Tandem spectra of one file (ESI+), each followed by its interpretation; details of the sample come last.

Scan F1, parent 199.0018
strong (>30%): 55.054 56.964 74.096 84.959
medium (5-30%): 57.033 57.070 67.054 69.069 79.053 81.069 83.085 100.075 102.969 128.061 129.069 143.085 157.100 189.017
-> Fragments with one fitting formula: 57.033 C3H5O+. Formula: undetermined. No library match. Retention time: 108 s.

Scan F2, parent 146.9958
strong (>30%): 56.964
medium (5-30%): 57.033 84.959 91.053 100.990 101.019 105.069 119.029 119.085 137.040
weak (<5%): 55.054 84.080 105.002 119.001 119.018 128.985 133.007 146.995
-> Likely magnesium adduct ion: MgC3H7O3S+. Retention time: 106 s.

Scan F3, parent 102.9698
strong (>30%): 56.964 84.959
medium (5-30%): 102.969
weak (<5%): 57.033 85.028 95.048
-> Likely calcium adduct ion: CaCH3O3+. Retention time: 106 s.

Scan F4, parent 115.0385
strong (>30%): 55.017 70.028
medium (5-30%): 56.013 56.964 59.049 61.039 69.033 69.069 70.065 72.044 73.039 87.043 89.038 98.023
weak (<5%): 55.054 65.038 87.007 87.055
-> Likely formula C5H6O3 ([M+H]+, ion C5H7O3+). Retention time: 108 s.

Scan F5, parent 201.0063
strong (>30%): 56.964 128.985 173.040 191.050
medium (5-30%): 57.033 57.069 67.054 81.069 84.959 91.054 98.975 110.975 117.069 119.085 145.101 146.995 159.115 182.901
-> Fragments with one fitting formula: 57.033 C3H5O+. Formula: undetermined. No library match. Retention time: 106 s.

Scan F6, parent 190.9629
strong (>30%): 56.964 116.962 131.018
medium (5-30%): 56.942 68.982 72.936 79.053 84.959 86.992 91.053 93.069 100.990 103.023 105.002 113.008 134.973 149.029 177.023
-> Neutral losses: C2H2O3 to 116.962. Formula: undetermined. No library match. Retention time: 106 s.

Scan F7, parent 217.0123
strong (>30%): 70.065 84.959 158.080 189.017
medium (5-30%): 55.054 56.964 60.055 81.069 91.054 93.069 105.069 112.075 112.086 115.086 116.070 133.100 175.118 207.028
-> Neutral losses: CO to 189.017. Formula: undetermined. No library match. Retention time: 108 s.

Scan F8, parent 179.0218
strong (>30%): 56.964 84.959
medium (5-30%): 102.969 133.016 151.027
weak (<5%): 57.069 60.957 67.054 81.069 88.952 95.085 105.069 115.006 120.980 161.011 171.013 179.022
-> Likely calcium adduct ion: CaC4H11O5+. Retention time: 108 s.

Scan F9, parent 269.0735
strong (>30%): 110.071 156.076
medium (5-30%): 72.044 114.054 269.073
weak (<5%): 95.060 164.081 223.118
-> Ion formula C9H14N2NaO6+; adduct and structure open. Another ion of the same compound would help confirm this. Retention time: 108 s.

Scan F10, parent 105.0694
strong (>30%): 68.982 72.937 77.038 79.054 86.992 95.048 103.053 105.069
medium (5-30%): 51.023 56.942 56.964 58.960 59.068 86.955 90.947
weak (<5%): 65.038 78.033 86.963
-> Ion formula probably C8H9+. May be an in-source fragment. Retention time: 107 s.

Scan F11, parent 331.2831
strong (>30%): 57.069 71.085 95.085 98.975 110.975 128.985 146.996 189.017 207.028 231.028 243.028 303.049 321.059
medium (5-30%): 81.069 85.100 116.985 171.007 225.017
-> Ion formula C19H39O4+; adduct and structure open. Much of the strong signal is not assigned to this ion. Retention time: 107 s.

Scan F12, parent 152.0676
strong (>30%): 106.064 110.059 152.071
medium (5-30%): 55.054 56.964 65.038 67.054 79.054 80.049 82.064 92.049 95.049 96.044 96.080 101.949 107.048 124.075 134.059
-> Fragments with one fitting formula: 110.059 C6H8NO+, 96.080 C6H10N+, 96.044 C5H6NO+, 82.064 C5H8N+, 80.049 C5H6N+, 67.054 C5H7+, 55.054 C4H7+. Formula: undetermined. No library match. Retention time: 108 s.

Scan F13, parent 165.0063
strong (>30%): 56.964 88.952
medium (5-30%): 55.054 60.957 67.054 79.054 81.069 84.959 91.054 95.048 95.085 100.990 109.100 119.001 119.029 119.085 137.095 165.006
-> Likely calcium adduct ion: CaC3H9O5+. Retention time: 107 s.

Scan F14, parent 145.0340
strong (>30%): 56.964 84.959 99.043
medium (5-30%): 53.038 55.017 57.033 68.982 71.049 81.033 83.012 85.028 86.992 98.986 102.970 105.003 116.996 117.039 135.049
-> Neutral losses: CO to 117.039. Formula: undetermined. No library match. Retention time: 107 s.

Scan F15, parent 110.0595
strong (>30%): 82.064 [C5H8N+] 110.059 [C6H8NO+ precursor]
medium (5-30%): 53.038 [C4H5+] 54.033 [C3H4N+] 55.054 [C4H7+] 56.049 [C3H6N+] 56.964 65.038 [C5H5+] 67.041 67.054 [C5H7+] 68.057 69.044 80.049 [C5H6N+] 81.044 83.060 92.049 [C6H6N+] 93.044
weak (<5%): 68.049 [C4H6N+]
-> Likely formula C6H7NO ([M+H]+, ion C6H8NO+). Retention time: 107 s.

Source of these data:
Organism or sample type: Homo sapiens
Instrument: Orbitrap Fusion Lumos
Material: plasma (NIST RM 8231 suite)
Group: suite 3 material B
Method: C18 HSS T3, positive mode
Extract: cold ethanol protein precipitation
Dataset: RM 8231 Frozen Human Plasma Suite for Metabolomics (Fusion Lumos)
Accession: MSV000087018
